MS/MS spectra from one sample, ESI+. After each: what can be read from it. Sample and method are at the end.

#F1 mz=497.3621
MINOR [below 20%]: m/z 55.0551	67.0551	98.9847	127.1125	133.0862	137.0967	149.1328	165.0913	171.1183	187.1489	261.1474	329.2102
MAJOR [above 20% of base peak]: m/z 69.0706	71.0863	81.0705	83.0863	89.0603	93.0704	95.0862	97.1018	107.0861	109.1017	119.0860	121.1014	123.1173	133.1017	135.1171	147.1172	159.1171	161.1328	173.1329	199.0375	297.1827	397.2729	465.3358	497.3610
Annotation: Low-mass fragments fit 173.1329 C13H17+, 165.0913 C10H13O2+, 161.1328 C12H17+, 159.1171 C12H15+, 149.1328 C11H17+, 137.0967 C9H13O+, 127.1125 C8H15O+, 119.0860 C9H11+, 109.1017 C8H13+, 107.0861 C8H11+, 97.1018 C7H13+, 95.0862 C7H11+, 93.0704 C7H9+, 89.0603 C4H9O2+, 81.0705 C6H9+. Possible markers: 89.0603 (polyethylene glycol unit). Retention time: 477 s.

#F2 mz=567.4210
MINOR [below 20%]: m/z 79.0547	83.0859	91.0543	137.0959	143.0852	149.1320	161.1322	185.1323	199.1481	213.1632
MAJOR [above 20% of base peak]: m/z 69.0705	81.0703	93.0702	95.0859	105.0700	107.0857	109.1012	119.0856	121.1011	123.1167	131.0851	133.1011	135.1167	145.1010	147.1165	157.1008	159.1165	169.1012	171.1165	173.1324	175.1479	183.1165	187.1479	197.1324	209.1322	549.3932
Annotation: Low-mass fragments fit 173.1324 C13H17+, 171.1165 C13H15+, 169.1012 C13H13+, 161.1322 C12H17+, 143.0852 C11H11+, 137.0959 C9H13O+, 119.0856 C9H11+, 109.1012 C8H13+, 107.0857 C8H11+, 105.0700 C8H9+, 95.0859 C7H11+, 93.0702 C7H9+, 91.0543 C7H7+, 83.0859 C6H11+, 81.0703 C6H9+, 79.0547 C6H7+, 69.0705 C5H9+. Possible markers: 91.0543 (benzyl or tropylium). Retention time: 479 s.

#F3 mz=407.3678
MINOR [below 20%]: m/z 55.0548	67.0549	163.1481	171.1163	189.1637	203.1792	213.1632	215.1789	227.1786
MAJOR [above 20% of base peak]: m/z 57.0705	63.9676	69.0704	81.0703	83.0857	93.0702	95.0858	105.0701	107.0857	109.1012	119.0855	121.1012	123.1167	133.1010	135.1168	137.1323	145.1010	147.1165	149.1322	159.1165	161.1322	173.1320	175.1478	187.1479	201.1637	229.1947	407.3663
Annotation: Low-mass fragments fit 163.1481 C12H19+, 161.1322 C12H17+, 149.1322 C11H17+, 137.1323 C10H17+, 119.0855 C9H11+, 109.1012 C8H13+, 107.0857 C8H11+, 105.0701 C8H9+, 95.0858 C7H11+, 93.0702 C7H9+, 83.0857 C6H11+, 81.0703 C6H9+, 69.0704 C5H9+, 67.0549 C5H7+, 55.0548 C4H7+. Retention time: 479 s.

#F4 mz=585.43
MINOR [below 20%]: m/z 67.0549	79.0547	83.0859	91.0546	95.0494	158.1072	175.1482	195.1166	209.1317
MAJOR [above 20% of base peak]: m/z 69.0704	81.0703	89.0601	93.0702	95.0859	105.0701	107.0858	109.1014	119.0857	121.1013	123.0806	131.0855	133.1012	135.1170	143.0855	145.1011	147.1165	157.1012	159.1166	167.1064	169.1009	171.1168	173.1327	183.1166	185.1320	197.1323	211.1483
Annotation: Low-mass fragments fit 173.1327 C13H17+, 171.1168 C13H15+, 169.1009 C13H13+, 159.1166 C12H15+, 157.1012 C12H13+, 143.0855 C11H11+, 131.0855 C10H11+, 123.0806 C8H11O+, 119.0857 C9H11+, 109.1014 C8H13+, 107.0858 C8H11+, 105.0701 C8H9+, 95.0859 C7H11+, 95.0494 C6H7O+, 93.0702 C7H9+, 91.0546 C7H7+, 89.0601 C4H9O2+, 83.0859 C6H11+, 81.0703 C6H9+, 79.0547 C6H7+, 69.0704 C5H9+. Possible markers: 91.0546 (benzyl or tropylium), 89.0601 (polyethylene glycol unit). Retention time: 481 s.

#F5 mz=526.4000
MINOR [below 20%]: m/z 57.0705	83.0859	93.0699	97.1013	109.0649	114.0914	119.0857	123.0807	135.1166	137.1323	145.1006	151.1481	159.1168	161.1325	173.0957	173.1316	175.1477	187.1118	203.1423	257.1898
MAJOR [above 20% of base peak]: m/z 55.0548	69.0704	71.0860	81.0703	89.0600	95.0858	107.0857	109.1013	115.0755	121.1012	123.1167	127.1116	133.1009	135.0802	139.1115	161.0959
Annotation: Low-mass fragments fit 161.1325 C12H17+, 161.0959 C11H13O+, 159.1168 C12H15+, 151.1481 C11H19+, 139.1115 C9H15O+, 137.1323 C10H17+, 135.0802 C9H11O+, 127.1116 C8H15O+, 123.0807 C8H11O+, 119.0857 C9H11+, 115.0755 C6H11O2+, 114.0914 C6H12NO+, 109.1013 C8H13+, 109.0649 C7H9O+, 107.0857 C8H11+, 97.1013 C7H13+, 95.0858 C7H11+, 93.0699 C7H9+, 89.0600 C4H9O2+, 83.0859 C6H11+, 81.0703 C6H9+, 71.0860 C5H11+, 69.0704 C5H9+, 55.0548 C4H7+. Possible markers: 89.0600 (polyethylene glycol unit). Retention time: 480 s.

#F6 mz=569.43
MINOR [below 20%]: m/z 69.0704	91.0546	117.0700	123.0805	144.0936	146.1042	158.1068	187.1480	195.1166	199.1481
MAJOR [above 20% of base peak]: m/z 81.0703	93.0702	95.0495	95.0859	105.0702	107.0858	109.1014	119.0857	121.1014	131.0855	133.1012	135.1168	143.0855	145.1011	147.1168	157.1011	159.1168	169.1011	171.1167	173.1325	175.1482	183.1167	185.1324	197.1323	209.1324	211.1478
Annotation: Low-mass fragments fit 173.1325 C13H17+, 171.1167 C13H15+, 169.1011 C13H13+, 159.1168 C12H15+, 157.1011 C12H13+, 143.0855 C11H11+, 131.0855 C10H11+, 123.0805 C8H11O+, 119.0857 C9H11+, 117.0700 C9H9+, 109.1014 C8H13+, 107.0858 C8H11+, 105.0702 C8H9+, 95.0859 C7H11+, 95.0495 C6H7O+, 93.0702 C7H9+, 91.0546 C7H7+, 81.0703 C6H9+, 69.0704 C5H9+. Retention time: 482 s.

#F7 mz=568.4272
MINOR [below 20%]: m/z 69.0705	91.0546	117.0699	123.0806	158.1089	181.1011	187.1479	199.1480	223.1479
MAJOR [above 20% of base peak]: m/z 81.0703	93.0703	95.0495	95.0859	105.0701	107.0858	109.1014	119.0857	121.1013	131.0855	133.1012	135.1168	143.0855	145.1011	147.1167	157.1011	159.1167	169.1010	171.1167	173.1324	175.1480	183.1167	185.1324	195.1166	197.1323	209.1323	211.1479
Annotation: Low-mass fragments fit 173.1324 C13H17+, 171.1167 C13H15+, 169.1010 C13H13+, 159.1167 C12H15+, 157.1011 C12H13+, 143.0855 C11H11+, 131.0855 C10H11+, 123.0806 C8H11O+, 119.0857 C9H11+, 117.0699 C9H9+, 109.1014 C8H13+, 107.0858 C8H11+, 105.0701 C8H9+, 95.0859 C7H11+, 95.0495 C6H7O+, 93.0703 C7H9+, 91.0546 C7H7+, 81.0703 C6H9+, 69.0705 C5H9+. Retention time: 482 s.

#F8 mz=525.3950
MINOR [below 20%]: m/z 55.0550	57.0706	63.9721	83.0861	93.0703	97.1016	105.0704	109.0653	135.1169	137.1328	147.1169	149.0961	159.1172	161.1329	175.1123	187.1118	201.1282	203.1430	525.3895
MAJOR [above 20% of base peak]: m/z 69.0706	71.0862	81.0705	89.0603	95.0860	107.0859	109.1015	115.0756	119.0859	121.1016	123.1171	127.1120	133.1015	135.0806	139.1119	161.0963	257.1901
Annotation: Low-mass fragments fit 161.1329 C12H17+, 159.1172 C12H15+, 149.0961 C10H13O+, 139.1119 C9H15O+, 137.1328 C10H17+, 135.0806 C9H11O+, 127.1120 C8H15O+, 119.0859 C9H11+, 115.0756 C6H11O2+, 109.1015 C8H13+, 109.0653 C7H9O+, 107.0859 C8H11+, 105.0704 C8H9+, 97.1016 C7H13+, 95.0860 C7H11+, 93.0703 C7H9+, 89.0603 C4H9O2+, 83.0861 C6H11+, 81.0705 C6H9+. Possible markers: 89.0603 (polyethylene glycol unit). Retention time: 479 s.

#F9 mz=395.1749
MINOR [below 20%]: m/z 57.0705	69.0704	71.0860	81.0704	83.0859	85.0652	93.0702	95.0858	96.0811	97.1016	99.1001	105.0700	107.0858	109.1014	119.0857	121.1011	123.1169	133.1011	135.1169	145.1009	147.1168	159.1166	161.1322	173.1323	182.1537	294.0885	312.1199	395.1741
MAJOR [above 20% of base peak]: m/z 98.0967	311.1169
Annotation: Low-mass fragments fit 159.1166 C12H15+, 98.0967 C6H12N+, 95.0858 C7H11+, 81.0704 C6H9+. Retention time: 478 s.

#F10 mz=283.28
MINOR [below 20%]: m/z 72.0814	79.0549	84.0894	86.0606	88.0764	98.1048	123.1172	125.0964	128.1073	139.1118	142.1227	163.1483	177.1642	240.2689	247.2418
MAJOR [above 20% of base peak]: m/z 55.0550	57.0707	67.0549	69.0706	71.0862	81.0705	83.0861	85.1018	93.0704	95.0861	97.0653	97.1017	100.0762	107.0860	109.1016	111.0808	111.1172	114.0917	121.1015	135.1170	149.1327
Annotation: Low-mass fragments fit 83.0861 C6H11+, 81.0705 C6H9+, 72.0814 C4H10N+. Retention time: 479 s.

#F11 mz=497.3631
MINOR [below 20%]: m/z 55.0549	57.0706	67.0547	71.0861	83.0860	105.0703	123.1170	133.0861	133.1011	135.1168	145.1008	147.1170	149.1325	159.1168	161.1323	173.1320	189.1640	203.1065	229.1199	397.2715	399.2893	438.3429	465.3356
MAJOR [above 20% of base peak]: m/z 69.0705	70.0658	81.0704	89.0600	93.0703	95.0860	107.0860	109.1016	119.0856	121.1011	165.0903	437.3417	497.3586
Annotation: Low-mass fragments fit 161.1323 C12H17+, 159.1168 C12H15+, 149.1325 C11H17+, 119.0856 C9H11+, 109.1016 C8H13+, 107.0860 C8H11+, 105.0703 C8H9+, 95.0860 C7H11+, 93.0703 C7H9+, 89.0600 C4H9O2+, 83.0860 C6H11+, 81.0704 C6H9+, 71.0861 C5H11+, 69.0705 C5H9+, 67.0547 C5H7+. Possible markers: 89.0600 (polyethylene glycol unit). Retention time: 481 s.

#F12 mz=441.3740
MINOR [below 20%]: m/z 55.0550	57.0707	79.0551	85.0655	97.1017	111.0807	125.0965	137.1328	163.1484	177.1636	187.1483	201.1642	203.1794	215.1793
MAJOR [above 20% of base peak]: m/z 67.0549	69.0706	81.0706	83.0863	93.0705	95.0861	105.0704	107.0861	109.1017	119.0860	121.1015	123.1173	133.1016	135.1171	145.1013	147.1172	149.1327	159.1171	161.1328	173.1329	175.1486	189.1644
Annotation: Low-mass fragments fit 173.1329 C13H17+, 163.1484 C12H19+, 161.1328 C12H17+, 159.1171 C12H15+, 149.1327 C11H17+, 137.1328 C10H17+, 125.0965 C8H13O+, 119.0860 C9H11+, 111.0807 C7H11O+, 109.1017 C8H13+, 107.0861 C8H11+, 105.0704 C8H9+, 97.1017 C7H13+, 95.0861 C7H11+, 93.0705 C7H9+. Retention time: 477 s.

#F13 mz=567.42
MINOR [below 20%]: m/z 69.0704	79.0546	91.0545	117.0700	123.0805	187.1479	199.1478	221.1321	223.1477
MAJOR [above 20% of base peak]: m/z 81.0703	93.0702	95.0495	95.0858	105.0701	107.0857	109.1013	119.0856	121.1012	131.0854	133.1011	135.1167	143.0854	145.1010	147.1166	157.1010	159.1167	169.1010	171.1166	173.1323	175.1478	183.1166	185.1323	195.1165	197.1323	209.1322	211.1479
Annotation: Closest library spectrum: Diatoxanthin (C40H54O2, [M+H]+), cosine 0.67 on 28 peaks; too weak to name it. Low-mass fragments fit 173.1323 C13H17+, 171.1166 C13H15+, 169.1010 C13H13+, 159.1167 C12H15+, 157.1010 C12H13+, 143.0854 C11H11+, 131.0854 C10H11+, 123.0805 C8H11O+, 119.0856 C9H11+, 117.0700 C9H9+, 109.1013 C8H13+, 107.0857 C8H11+, 105.0701 C8H9+, 95.0858 C7H11+, 95.0495 C6H7O+, 93.0702 C7H9+, 91.0545 C7H7+, 81.0703 C6H9+, 79.0546 C6H7+, 69.0704 C5H9+. Retention time: 482 s.

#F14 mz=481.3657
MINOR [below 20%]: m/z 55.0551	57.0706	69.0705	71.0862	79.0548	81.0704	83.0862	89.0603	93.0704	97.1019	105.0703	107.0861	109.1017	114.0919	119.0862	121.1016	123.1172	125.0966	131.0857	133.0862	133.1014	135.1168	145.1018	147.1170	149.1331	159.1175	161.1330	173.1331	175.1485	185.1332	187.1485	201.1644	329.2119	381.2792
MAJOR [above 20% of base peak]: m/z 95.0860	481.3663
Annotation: Low-mass fragments fit 173.1331 C13H17+, 161.1330 C12H17+, 159.1175 C12H15+, 149.1331 C11H17+, 131.0857 C10H11+, 125.0966 C8H13O+, 119.0862 C9H11+, 114.0919 C6H12NO+, 109.1017 C8H13+, 107.0861 C8H11+, 105.0703 C8H9+, 95.0860 C7H11+, 93.0704 C7H9+, 89.0603 C4H9O2+, 83.0862 C6H11+, 81.0704 C6H9+, 79.0548 C6H7+, 71.0862 C5H11+. Possible markers: 89.0603 (polyethylene glycol unit). Retention time: 481 s.

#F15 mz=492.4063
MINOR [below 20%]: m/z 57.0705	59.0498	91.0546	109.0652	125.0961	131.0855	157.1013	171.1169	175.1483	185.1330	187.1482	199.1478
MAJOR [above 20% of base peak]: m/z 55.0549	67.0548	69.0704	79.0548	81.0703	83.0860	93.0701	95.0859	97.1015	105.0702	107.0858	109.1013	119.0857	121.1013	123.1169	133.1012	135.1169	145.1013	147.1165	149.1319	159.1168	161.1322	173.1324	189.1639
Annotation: Low-mass fragments fit 173.1324 C13H17+, 171.1169 C13H15+, 161.1322 C12H17+, 159.1168 C12H15+, 157.1013 C12H13+, 131.0855 C10H11+, 125.0961 C8H13O+, 119.0857 C9H11+, 109.1013 C8H13+, 109.0652 C7H9O+, 107.0858 C8H11+, 105.0702 C8H9+, 97.1015 C7H13+, 95.0859 C7H11+, 93.0701 C7H9+, 91.0546 C7H7+, 83.0860 C6H11+, 81.0703 C6H9+, 79.0548 C6H7+, 69.0704 C5H9+, 67.0548 C5H7+, 57.0705 C4H9+. Possible markers: 91.0546 (benzyl or tropylium). Retention time: 477 s.

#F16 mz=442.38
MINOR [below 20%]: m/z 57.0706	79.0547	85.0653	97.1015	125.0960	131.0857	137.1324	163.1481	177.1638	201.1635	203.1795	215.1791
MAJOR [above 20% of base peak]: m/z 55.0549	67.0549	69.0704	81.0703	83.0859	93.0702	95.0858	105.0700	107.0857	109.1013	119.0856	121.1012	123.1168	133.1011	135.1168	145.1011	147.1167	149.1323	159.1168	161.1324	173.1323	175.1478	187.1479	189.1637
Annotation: Low-mass fragments fit 173.1323 C13H17+, 163.1481 C12H19+, 161.1324 C12H17+, 159.1168 C12H15+, 149.1323 C11H17+, 137.1324 C10H17+, 131.0857 C10H11+, 125.0960 C8H13O+, 119.0856 C9H11+, 109.1013 C8H13+, 107.0857 C8H11+, 105.0700 C8H9+, 97.1015 C7H13+, 95.0858 C7H11+, 93.0702 C7H9+, 85.0653 C5H9O+, 83.0859 C6H11+, 81.0703 C6H9+, 79.0547 C6H7+, 69.0704 C5H9+, 55.0549 C4H7+. Retention time: 478 s.

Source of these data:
Species: Euphorbiaceae
Mass spectrometer: Q-Exactive Plus
Preparation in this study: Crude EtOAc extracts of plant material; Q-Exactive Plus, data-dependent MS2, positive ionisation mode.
Material: plant crude extract
Setting: New Caledonia
Method: Q-Exactive Plus, ddMS2, positive mode
Extract: ethyl acetate
Title: New Caledonian Euphorbiaceae part1
Accession: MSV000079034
